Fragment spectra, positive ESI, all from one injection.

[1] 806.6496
173.9882 41
226.9500 113
264.2684 164 C18H34N+
282.2790 32 C18H36NO+
803.6254 31
806.6508 999 C48H88NO8+ precursor
Identity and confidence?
Tentatively the lipid HexCer 42:4;O2 (C48H87NO8, [M+H]+). (p = 0.52). Elutes at 12.5 min.

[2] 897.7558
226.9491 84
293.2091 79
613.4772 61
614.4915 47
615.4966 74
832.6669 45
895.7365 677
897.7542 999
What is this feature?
Ion formula C55H102NaO7+; adduct and structure open. Elutes at 12.8 min.

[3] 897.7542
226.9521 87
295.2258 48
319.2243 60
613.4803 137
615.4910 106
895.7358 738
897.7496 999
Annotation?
Ion formula C55H102NaO7+; adduct and structure open. Elutes at 12.8 min.

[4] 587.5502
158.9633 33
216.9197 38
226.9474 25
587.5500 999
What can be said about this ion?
Likely inorganic or metal-containing ion. This scan alone may not settle the call. (p = 0.78). Elutes at 13.0 min.

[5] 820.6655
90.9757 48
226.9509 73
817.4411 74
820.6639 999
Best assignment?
Ion formula probably C49H90NO8+. This scan alone may not settle the call. Elutes at 13.0 min.

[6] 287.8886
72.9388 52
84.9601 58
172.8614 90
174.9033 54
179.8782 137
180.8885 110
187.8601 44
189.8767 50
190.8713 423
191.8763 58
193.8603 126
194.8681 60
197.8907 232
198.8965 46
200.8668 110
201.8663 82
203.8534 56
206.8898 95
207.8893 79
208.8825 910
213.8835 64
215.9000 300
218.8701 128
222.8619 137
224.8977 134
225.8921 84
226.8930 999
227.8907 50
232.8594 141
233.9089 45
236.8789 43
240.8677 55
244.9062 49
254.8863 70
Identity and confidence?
Likely inorganic or metal-containing ion. (p = 0.80). Elutes at 13.3 min.

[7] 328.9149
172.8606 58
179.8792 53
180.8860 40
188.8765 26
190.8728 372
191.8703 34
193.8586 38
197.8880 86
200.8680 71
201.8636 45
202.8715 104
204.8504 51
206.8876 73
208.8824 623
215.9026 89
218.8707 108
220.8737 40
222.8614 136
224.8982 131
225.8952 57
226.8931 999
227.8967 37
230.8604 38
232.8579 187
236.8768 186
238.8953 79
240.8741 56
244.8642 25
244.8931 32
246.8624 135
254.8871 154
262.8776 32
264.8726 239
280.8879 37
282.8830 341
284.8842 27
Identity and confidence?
Likely inorganic or metal-containing ion. (p = 0.80). Elutes at 13.4 min.

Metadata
Source given for the study: food metagenome
Mass spectrometer: maXis
Study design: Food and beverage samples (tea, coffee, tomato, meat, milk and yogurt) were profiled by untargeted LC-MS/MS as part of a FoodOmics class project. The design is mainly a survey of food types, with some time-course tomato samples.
Sample metadata: extract: ethanol; material: beef; method: C18 reversed-phase UHPLC, maXis Impact, positive mode
Project: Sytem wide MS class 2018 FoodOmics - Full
Keywords: GFOP, MS course project, food, beverage, tomato, tea
